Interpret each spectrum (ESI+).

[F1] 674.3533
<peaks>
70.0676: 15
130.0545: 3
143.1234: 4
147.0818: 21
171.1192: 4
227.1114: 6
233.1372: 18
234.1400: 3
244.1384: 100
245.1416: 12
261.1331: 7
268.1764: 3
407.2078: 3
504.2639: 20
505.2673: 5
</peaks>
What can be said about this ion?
Likely formula C32H47N7O9 ([M+H]+, ion C32H48N7O9+). RT = 3.2 min

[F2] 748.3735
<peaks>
70.0675: 19
84.0838: 5
101.1111: 2
116.0747: 4
120.0845: 2
129.1071: 11
130.0916: 2
147.1185: 14
167.0875: 4
185.0993: 6
217.1417: 36 = C7H17N6O2+
218.1450: 5
226.1636: 12
229.1625: 2
233.1042: 17 = C11H13N4O2+
243.0888: 2
244.1389: 2
244.1747: 100 = C13H26NOS+
245.1374: 13
245.1783: 12
259.0851: 2
261.1003: 25
262.1045: 3
340.1451: 3
358.1585: 6
391.2493: 6
488.3066: 6
746.3858: 11
</peaks>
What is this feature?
Tentative composition C35H54N7O9S+. This scan alone may not settle the call. Confidence 0.61. RT = 3.2 min.
Structure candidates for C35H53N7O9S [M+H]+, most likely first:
- CSCCC(NC(=O)C(N)CCC(=O)O)C(=O)N1CCCC1C(=O)NC(Cc1ccccc1)C(=O)N1CCCC1C(=O)NC(CCCCN)C(=O)O, p=0.40
- other, p=0.60

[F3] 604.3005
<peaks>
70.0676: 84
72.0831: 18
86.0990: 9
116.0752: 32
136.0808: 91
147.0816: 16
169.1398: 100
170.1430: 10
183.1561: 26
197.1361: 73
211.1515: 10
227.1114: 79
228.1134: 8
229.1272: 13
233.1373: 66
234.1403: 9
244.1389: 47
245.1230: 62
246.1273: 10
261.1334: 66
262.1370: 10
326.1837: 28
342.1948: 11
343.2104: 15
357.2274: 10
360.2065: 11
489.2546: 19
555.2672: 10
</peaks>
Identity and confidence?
Composition C29H42N5O9+; not identified further. This scan alone may not settle the call. RT = 3.2 min

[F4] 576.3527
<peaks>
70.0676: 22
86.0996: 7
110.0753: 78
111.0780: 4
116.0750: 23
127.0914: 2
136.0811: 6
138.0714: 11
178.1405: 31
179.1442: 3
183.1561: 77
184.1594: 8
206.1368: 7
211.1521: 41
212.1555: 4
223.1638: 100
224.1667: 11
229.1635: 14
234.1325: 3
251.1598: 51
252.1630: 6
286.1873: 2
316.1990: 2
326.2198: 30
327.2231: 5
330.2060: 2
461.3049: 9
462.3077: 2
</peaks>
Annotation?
Composition C28H46N7O6+; not identified further. This scan alone may not settle the call. RT = 3.3 min

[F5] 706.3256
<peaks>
70.0676: 15
98.0637: 3
101.0748: 5
104.0564: 4
120.0851: 3
126.0597: 8
167.1243: 3
195.1201: 8
198.1310: 5
206.1075: 5 = C6H16N5OS+
216.1060: 9
217.0903: 10
226.1273: 31
227.1294: 3
234.1173: 11 = C10H20NO3S+
251.1310: 26
252.1347: 3
279.1273: 9 = C12H23O5S+
305.1741: 3
313.1622: 3
314.1473: 7 = C12H20N5O5+
323.1844: 9
331.1739: 59
332.1769: 9
341.1950: 6
428.2303: 100
429.2334: 22
430.2352: 3
</peaks>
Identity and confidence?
Likely formula C32H47N7O9S ([M+H]+, ion C32H48N7O9S+). This scan alone may not settle the call. Confidence 0.84. RT = 3.3 min.
Structure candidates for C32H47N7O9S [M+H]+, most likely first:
- CSCCC(N)C(=O)NC(Cc1ccccc1)C(=O)N1CCCC1C(=O)N1CCCC1C(=O)NC(CCC(N)=O)C(=O)NC(CO)C(=O)O (in silico), p=0.15
- other, p=0.85

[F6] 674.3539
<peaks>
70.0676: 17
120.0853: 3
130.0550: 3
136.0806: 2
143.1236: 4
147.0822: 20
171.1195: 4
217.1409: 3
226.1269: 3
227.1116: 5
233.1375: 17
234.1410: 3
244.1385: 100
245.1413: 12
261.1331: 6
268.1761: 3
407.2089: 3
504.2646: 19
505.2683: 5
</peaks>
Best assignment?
Tentative composition C32H48N7O9+. This scan alone may not settle the call. RT = 3.3 min

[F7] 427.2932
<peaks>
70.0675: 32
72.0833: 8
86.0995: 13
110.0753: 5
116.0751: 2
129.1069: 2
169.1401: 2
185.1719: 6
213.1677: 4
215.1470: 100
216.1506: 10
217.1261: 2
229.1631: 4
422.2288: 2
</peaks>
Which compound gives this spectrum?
Composition C21H39N4O5+; not identified further. This scan alone may not settle the call. Some main peaks are unassigned, so the spectrum may be mixed. RT = 3.3 min

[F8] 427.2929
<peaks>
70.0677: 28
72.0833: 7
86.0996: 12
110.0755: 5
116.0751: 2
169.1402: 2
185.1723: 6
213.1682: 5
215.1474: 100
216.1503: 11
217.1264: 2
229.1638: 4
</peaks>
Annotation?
Composition C21H39N4O5+; not identified further. This scan alone may not settle the call. Some main peaks are unassigned, so the spectrum may be mixed. RT = 3.3 min

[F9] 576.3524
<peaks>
70.0677: 23
86.0998: 7
110.0756: 77
111.0783: 5
116.0751: 25
136.0813: 3
138.0716: 13
166.0679: 3
178.1410: 34
179.1442: 4
183.1566: 81
184.1597: 9
206.1371: 9
211.1526: 44
212.1560: 5
223.1645: 100
224.1672: 12
229.1642: 14
234.1333: 3
251.1604: 51 = C10H23N2O5+
252.1634: 7
316.1996: 3
326.2204: 28 = C15H28N5O3+
327.2240: 5
330.2067: 2
461.3060: 9
462.3085: 2
</peaks>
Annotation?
Likely formula C28H45N7O6 ([M+H]+, ion C28H46N7O6+). Likely class: Polypeptides. This scan alone may not settle the call. Confidence 0.84. RT = 3.3 min

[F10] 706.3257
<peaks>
70.0678: 15
98.0637: 4
101.0749: 5
104.0568: 4
120.0857: 3
126.0601: 8
167.1243: 3
195.1208: 9
198.1318: 5
206.1080: 5 = C6H16N5OS+
216.1064: 10
217.0908: 11
226.1279: 30
227.1309: 3
234.1180: 11
244.1395: 3
251.1313: 25
252.1342: 4
279.1274: 8
313.1639: 4
314.1486: 8
323.1853: 8
331.1747: 59
332.1782: 9
341.1957: 6
428.2312: 100
429.2343: 19
430.2373: 3
</peaks>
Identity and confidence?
Likely formula C32H47N7O9S ([M+H]+, ion C32H48N7O9S+). This scan alone may not settle the call. Confidence 0.81. RT = 3.3 min.
Structure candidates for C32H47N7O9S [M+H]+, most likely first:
- CSCCC(N)C(=O)NC(Cc1ccccc1)C(=O)N1CCCC1C(=O)N1CCCC1C(=O)NC(CCC(N)=O)C(=O)NC(CO)C(=O)O (in silico), p=0.15
- other, p=0.85

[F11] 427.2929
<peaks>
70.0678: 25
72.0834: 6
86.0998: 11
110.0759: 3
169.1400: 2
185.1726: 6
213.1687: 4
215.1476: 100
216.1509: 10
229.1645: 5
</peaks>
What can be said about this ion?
Composition C21H39N4O5+; not identified further. This scan alone may not settle the call. Some main peaks are unassigned, so the spectrum may be mixed. RT = 3.3 min

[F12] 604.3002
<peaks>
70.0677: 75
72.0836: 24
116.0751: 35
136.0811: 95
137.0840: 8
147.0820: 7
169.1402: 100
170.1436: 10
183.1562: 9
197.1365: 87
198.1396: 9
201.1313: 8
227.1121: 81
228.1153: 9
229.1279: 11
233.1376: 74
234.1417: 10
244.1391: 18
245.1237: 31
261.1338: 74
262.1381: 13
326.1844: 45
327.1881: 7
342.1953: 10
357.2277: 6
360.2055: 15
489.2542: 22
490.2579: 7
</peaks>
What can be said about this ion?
Composition C29H42N5O9+; not identified further. This scan alone may not settle the call. RT = 3.3 min

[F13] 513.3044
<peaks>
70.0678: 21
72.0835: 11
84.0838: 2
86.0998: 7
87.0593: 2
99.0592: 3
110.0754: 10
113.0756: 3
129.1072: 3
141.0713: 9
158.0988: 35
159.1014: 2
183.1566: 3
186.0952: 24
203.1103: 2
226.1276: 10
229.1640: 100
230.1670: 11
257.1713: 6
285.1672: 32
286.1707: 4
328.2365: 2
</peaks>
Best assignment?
Composition C23H41N6O7+; not identified further. This scan alone may not settle the call. RT = 3.3 min

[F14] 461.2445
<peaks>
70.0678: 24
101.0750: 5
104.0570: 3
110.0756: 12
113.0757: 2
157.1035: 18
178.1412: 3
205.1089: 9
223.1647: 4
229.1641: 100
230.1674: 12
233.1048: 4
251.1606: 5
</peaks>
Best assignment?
Tentative composition C20H37N4O6S+. The call may need more than this one scan. RT = 3.3 min

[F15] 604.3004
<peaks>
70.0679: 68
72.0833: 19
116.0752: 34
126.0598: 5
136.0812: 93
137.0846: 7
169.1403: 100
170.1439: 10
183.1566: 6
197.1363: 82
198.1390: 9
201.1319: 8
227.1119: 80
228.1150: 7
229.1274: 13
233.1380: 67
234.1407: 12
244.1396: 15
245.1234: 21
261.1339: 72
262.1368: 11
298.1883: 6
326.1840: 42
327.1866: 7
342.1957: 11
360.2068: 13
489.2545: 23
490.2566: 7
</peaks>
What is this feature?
Composition C29H42N5O9+; not identified further. This scan alone may not settle the call. RT = 3.3 min

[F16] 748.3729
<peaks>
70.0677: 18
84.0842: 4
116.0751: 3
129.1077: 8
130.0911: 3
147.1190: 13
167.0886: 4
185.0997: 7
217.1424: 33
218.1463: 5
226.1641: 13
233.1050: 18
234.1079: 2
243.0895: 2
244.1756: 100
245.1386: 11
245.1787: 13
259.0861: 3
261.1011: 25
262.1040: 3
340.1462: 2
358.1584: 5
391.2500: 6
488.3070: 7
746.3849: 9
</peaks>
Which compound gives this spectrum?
Composition C35H54N7O9S+; not identified further. This scan alone may not settle the call. RT = 3.3 min

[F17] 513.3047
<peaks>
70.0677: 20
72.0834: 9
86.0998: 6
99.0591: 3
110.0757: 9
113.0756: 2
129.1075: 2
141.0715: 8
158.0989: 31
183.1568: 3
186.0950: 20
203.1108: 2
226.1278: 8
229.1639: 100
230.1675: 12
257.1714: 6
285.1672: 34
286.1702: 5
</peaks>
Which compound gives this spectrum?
Composition C23H41N6O7+; not identified further. This scan alone may not settle the call. RT = 3.4 min

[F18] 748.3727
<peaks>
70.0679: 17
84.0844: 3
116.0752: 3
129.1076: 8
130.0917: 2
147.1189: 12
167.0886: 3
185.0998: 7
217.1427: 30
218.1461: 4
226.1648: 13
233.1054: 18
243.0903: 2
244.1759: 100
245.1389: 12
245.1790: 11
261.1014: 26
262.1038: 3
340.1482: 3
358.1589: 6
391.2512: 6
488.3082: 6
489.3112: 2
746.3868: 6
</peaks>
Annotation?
Composition C35H54N7O9S+; not identified further. This scan alone may not settle the call. RT = 3.4 min

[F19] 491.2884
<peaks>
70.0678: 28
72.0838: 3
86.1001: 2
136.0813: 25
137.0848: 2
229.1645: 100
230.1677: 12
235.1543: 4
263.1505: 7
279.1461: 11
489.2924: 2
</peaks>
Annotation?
Composition C25H39N4O6+; not identified further. This scan alone may not settle the call. RT = 3.4 min

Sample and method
Species: Burkholderia
Mass spectrometer: impact
Extract: solid-phase extraction
Medium: LB
Genotype: wild type
Strain: Burkholderia cenocepacia J2315
Title: Burkholderia trimethoprim LB
